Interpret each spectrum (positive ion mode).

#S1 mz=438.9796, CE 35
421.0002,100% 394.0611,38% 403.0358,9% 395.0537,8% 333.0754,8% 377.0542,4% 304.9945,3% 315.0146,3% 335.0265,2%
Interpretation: Reads as inorganic or metal-containing ion. A better scan would help confirm this. Estimated probability 0.78. It comes off at 15.2 min.

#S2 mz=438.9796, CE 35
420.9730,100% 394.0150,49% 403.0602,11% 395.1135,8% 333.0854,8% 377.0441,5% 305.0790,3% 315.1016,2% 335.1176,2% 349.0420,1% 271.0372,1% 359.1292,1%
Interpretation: Reads as inorganic or metal-containing ion. A better scan would help confirm this. Estimated probability 0.78. It comes off at 15.2 min.

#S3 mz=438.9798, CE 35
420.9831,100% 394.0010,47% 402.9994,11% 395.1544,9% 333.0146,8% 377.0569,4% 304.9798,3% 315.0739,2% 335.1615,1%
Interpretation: Reads as inorganic or metal-containing ion. A better scan would help confirm this. Estimated probability 0.78. It comes off at 15.3 min.

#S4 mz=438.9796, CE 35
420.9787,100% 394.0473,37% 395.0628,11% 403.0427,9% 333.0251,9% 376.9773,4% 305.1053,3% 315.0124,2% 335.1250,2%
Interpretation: Reads as inorganic or metal-containing ion. A better scan would help confirm this. Estimated probability 0.78. It comes off at 15.3 min.

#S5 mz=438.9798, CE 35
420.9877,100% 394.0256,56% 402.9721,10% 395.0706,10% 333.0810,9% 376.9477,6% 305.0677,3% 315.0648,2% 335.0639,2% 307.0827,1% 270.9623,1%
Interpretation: Reads as inorganic or metal-containing ion. A better scan would help confirm this. Estimated probability 0.78. It comes off at 15.3 min.

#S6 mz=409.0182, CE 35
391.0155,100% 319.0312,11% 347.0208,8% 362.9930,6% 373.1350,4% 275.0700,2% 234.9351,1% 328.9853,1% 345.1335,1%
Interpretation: Reads as inorganic or metal-containing ion. A better scan would help confirm this. Estimated probability 0.78. It comes off at 15.3 min.

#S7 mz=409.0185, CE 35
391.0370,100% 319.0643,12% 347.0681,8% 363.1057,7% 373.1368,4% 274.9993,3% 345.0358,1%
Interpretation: Reads as inorganic or metal-containing ion. A better scan would help confirm this. Estimated probability 0.78. It comes off at 15.3 min.

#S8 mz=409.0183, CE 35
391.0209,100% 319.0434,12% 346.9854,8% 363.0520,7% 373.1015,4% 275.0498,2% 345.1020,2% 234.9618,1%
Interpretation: Reads as inorganic or metal-containing ion. A better scan would help confirm this. Estimated probability 0.78. It comes off at 15.4 min.

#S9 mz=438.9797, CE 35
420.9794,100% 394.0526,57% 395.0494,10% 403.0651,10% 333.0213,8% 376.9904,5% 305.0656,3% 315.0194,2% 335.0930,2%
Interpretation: Reads as inorganic or metal-containing ion. A better scan would help confirm this. Estimated probability 0.78. It comes off at 15.4 min.

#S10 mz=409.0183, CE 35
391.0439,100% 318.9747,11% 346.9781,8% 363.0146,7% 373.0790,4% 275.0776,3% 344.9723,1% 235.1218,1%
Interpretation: Reads as inorganic or metal-containing ion. A better scan would help confirm this. Estimated probability 0.78. It comes off at 15.4 min.

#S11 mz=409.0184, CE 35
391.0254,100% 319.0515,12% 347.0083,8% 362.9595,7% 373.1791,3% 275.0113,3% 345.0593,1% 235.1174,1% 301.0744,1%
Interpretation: Reads as inorganic or metal-containing ion. A better scan would help confirm this. Estimated probability 0.78. It comes off at 15.4 min.

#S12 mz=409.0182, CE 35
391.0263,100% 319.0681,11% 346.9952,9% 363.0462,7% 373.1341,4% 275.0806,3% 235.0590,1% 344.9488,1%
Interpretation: Reads as inorganic or metal-containing ion. A better scan would help confirm this. Estimated probability 0.78. It comes off at 15.5 min.

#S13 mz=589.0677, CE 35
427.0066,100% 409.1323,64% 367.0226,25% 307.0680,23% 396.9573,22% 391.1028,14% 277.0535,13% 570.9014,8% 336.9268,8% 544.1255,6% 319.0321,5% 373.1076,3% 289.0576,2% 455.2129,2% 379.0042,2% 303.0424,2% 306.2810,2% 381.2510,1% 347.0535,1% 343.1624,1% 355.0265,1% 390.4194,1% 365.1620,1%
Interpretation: Unassigned. It comes off at 15.7 min.

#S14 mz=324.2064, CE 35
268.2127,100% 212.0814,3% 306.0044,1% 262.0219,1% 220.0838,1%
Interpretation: Tentative composition C20H26N3O+. A better scan would help confirm this. Some main peaks are unassigned, so the spectrum may be mixed. It comes off at 16.1 min.

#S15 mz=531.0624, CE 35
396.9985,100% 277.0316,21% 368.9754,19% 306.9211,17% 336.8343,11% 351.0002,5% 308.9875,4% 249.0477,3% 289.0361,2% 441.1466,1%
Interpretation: Reads as inorganic or metal-containing ion. A better scan would help confirm this. Estimated probability 0.78. It comes off at 16.1 min.

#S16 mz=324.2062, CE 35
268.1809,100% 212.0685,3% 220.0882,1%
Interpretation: Tentative composition C20H26N3O+. Estimated probability 0.89. It comes off at 16.1 min.
Fragment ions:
268.1809 = C17H22N3+ (loss of C3H4O)

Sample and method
Listed for the study as a whole: Petroselinum crispum, blank sample
Instrument: LTQ-FT (Thermo Fisher Scientific)
Sample metadata: organism: Petroselinum crispum; tissue: root; treatment: cultivation shelf grown
Project: LC-MS analysis of parsley
Repository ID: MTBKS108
